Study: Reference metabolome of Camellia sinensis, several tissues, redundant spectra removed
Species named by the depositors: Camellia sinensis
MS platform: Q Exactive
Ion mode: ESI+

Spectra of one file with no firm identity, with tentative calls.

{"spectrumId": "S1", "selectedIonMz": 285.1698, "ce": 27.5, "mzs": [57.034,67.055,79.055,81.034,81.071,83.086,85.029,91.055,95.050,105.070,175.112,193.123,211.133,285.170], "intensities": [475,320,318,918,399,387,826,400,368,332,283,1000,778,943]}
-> Likely formula C15H24O5 ([M+H]+, ion C15H25O5+).
Assigned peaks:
- 285.170 C15H25O5+ (precursor)
- 211.133 C12H19O3+
- 193.123 C12H17O2+
- 175.112 C12H15O+
- 105.070 C8H9+
- 95.050 C6H7O+
- 91.055 C7H7+
- 85.029 C4H5O2+
- 83.086 C6H11+
- 81.071 C6H9+
- 81.034 C5H5O+
- 79.055 C6H7+
- 67.055 C5H7+
- 57.034 C3H5O+
Chance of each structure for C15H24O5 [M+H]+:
- O=C(CCCCCCCc1ccco1)OCC(O)CO (in silico) 11%
- CCC=CCC1C(=O)CCC1CC(=O)OCC(O)CO 10%
- something else 79%

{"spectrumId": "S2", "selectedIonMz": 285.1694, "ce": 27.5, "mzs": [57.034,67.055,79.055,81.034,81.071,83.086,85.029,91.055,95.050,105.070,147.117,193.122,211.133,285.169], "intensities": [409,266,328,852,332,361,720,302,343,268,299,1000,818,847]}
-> Likely formula C15H24O5 ([M+H]+, ion C15H25O5+).
Assigned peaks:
- 285.169 C15H25O5+ (precursor)
- 211.133 C12H19O3+
- 193.122 C12H17O2+
- 147.117 C11H15+
- 105.070 C8H9+
- 95.050 C6H7O+
- 91.055 C7H7+
- 85.029 C4H5O2+
- 83.086 C6H11+
- 81.071 C6H9+
- 81.034 C5H5O+
- 79.055 C6H7+
- 67.055 C5H7+
- 57.034 C3H5O+
Chance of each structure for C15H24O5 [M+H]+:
- O=C(CCCCCCCc1ccco1)OCC(O)CO (in silico) 11%
- CCC=CCC1C(=O)CCC1CC(=O)OCC(O)CO 10%
- something else 79%

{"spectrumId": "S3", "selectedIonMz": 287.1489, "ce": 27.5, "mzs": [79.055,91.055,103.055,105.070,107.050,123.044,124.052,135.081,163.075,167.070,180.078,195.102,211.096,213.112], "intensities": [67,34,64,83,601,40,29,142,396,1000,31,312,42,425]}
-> [M+H]+ of C14H22O6; a weak lead is COc1cc(CCCO)cc(OC)c1OC(CO)CO or something close to it.
Assigned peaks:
- 213.112 C11H17O4+
- 211.096 C11H15O4+
- 195.102 C11H15O3+
- 167.070 C9H11O3+
- 135.081 C9H11O+
- 123.044 C7H7O2+
- 107.050 C7H7O+
- 105.070 C8H9+
- 103.055 C8H7+
- 79.055 C6H7+
Chance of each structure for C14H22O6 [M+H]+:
- COc1cc(CCCO)cc(OC)c1OC(CO)CO 37%
- something else 63%

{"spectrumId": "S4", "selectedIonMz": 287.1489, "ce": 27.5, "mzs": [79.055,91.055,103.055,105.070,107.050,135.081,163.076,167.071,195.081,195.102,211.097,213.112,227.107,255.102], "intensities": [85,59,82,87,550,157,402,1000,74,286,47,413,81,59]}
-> [M+H]+ of C14H22O6; best candidate, uncertain: COc1cc(CCCO)cc(OC)c1OC(CO)CO.
Assigned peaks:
- 213.112 C11H17O4+
- 211.097 C11H15O4+
- 195.102 C11H15O3+
- 167.071 C9H11O3+
- 135.081 C9H11O+
- 107.050 C7H7O+
- 105.070 C8H9+
- 103.055 C8H7+
- 91.055 C7H7+
- 79.055 C6H7+
Chance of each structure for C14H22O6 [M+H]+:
- COc1cc(CCCO)cc(OC)c1OC(CO)CO 65%
- something else 35%

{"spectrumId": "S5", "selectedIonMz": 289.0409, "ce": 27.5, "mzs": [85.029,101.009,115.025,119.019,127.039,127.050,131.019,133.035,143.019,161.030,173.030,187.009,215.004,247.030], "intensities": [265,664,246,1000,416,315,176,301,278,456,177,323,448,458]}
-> Mass differences fit C2H2O to 247.030. Fragments with one fitting formula: 85.029 C4H5O2+. Formula: undetermined. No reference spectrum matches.

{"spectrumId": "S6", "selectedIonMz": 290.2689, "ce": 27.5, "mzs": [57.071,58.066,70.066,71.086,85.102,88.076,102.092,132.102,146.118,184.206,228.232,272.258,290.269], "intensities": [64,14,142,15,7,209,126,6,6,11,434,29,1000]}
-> [M+H]+ of C16H35NO3; a weak lead is 2-[decyl-[2-(2-hydroxyethoxy)ethyl]amino]ethanol, CCCCCCCCCCN(CCO)CCOCCO or something close to it.
Assigned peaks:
- 290.269 C16H36NO3+ (precursor)
- 272.258 C16H34NO2+
- 228.232 C14H30NO+
- 102.092 C5H12NO+
- 88.076 C4H10NO+
- 70.066 C4H8N+
- 57.071 C4H9+
Chance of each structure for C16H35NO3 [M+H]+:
- 2-[decyl-[2-(2-hydroxyethoxy)ethyl]amino]ethanol, CCCCCCCCCCN(CCO)CCOCCO 69%
- something else 31%

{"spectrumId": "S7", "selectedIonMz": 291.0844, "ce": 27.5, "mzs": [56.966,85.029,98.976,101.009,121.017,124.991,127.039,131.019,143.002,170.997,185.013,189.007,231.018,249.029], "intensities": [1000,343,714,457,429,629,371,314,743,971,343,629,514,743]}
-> Fragments with one fitting formula: 127.039 C6H7O3+, 85.029 C4H5O2+. Formula: undetermined. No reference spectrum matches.

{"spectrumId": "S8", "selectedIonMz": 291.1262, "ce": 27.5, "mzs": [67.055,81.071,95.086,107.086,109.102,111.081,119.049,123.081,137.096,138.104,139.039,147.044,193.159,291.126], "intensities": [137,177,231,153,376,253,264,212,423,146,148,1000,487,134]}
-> Likely formula C13H22O5S ([M+H]+, ion C13H23O5S+).
Assigned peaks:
- 291.126 C13H23O5S+ (precursor)
- 193.159 C13H21O+
- 147.044 C9H7O2+
- 139.039 C7H7O3+
- 137.096 C9H13O+
- 123.081 C8H11O+
- 119.049 C8H7O+
- 111.081 C7H11O+
- 109.102 C8H13+
- 107.086 C8H11+
- 95.086 C7H11+
- 81.071 C6H9+
- 67.055 C5H7+
Chance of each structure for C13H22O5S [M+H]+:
- CC1=CC(=O)CC(C)(C)C1CCC(C)OS(=O)(=O)O (in silico) 15%
- something else 85%

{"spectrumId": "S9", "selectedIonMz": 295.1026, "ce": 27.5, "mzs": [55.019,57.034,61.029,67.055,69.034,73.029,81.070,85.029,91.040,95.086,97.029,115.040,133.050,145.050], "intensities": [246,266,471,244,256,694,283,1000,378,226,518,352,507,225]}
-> Mass differences fit C6H10O5 to 133.050, C6H12O6 to 115.040. Fragments with one fitting formula: 133.050 C5H9O4+, 115.040 C5H7O3+, 97.029 C5H5O2+, 95.086 C7H11+, 91.040 C3H7O3+, 85.029 C4H5O2+, 81.070 C6H9+, 69.034 C4H5O+. Formula: undetermined. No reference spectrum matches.

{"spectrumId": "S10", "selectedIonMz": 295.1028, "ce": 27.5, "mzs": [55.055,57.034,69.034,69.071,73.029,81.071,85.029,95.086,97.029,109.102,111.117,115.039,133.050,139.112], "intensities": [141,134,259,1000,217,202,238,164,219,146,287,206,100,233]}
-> Mass differences fit C6H12O6 to 115.039. Fragments with one fitting formula: 133.050 C5H9O4+, 115.039 C5H7O3+, 97.029 C5H5O2+, 95.086 C7H11+, 85.029 C4H5O2+, 81.071 C6H9+. Formula: undetermined. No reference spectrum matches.

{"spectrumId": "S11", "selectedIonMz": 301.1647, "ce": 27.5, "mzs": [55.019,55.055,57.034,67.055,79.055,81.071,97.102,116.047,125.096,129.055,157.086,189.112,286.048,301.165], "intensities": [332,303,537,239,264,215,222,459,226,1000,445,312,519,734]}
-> Likely formula C15H24O6 ([M+H]+, ion C15H25O6+).
Assigned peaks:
- 301.165 C15H25O6+ (precursor)
- 189.112 C9H17O4+
- 157.086 C8H13O3+
- 129.055 C6H9O3+
- 125.096 C8H13O+
- 97.102 C7H13+
- 81.071 C6H9+
- 79.055 C6H7+
- 67.055 C5H7+
- 57.034 C3H5O+
- 55.055 C4H7+
- 55.019 C3H3O+
Chance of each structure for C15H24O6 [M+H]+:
- bis(oxiran-2-ylmethyl) nonanedioate, O=C(CCCCCCCC(=O)OCC1CO1)OCC1CO1 49%
- 2-[[2,3-bis(oxiran-2-ylmethoxy)cyclohexyl]oxymethyl]oxirane, C1CC(OCC2CO2)C(OCC2CO2)C(OCC2CO2)C1 5%
- something else 46%

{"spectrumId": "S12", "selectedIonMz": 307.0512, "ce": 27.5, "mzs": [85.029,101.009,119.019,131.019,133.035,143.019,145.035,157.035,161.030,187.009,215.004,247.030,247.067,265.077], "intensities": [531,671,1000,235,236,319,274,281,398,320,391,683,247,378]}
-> Mass differences fit C2H4O2 to 247.030, C6H8O6 to 131.019. Fragments with one fitting formula: 85.029 C4H5O2+. Formula: undetermined. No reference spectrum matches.

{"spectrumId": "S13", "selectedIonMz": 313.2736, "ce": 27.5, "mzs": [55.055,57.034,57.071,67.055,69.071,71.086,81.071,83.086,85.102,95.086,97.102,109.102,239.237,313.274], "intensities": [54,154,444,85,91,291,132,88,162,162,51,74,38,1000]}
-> Probably MG 16:0, C19H38O4, as [M+H-H2O]+.
Assigned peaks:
- 313.274 C19H37O3+ (precursor)
- 239.237 C16H31O+
- 109.102 C8H13+
- 97.102 C7H13+
- 95.086 C7H11+
- 85.102 C6H13+
- 83.086 C6H11+
- 81.071 C6H9+
- 71.086 C5H11+
- 69.071 C5H9+
- 67.055 C5H7+
- 57.071 C4H9+
- 57.034 C3H5O+
- 55.055 C4H7+

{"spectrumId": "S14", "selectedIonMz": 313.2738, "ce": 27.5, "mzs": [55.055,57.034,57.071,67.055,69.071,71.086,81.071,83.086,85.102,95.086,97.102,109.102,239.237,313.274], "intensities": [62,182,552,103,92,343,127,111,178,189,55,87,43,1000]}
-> Tentatively the lipid MG 16:0 (C19H38O4, [M+H-H2O]+).
Assigned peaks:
- 313.274 C19H37O3+ (precursor)
- 239.237 C16H31O+
- 109.102 C8H13+
- 97.102 C7H13+
- 95.086 C7H11+
- 85.102 C6H13+
- 83.086 C6H11+
- 81.071 C6H9+
- 71.086 C5H11+
- 69.071 C5H9+
- 67.055 C5H7+
- 57.071 C4H9+
- 57.034 C3H5O+
- 55.055 C4H7+

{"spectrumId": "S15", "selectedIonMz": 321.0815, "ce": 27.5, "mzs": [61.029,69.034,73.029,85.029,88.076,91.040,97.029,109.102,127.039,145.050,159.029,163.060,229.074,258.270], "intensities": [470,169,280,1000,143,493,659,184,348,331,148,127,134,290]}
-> Mass differences fit C6H10O5 to 159.029, C6H8O6 to 145.050. Fragments with one fitting formula: 127.039 C6H7O3+, 109.102 C8H13+, 97.029 C5H5O2+, 91.040 C3H7O3+, 88.076 C4H10NO+, 85.029 C4H5O2+, 73.029 C3H5O2+. Formula: undetermined. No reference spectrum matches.
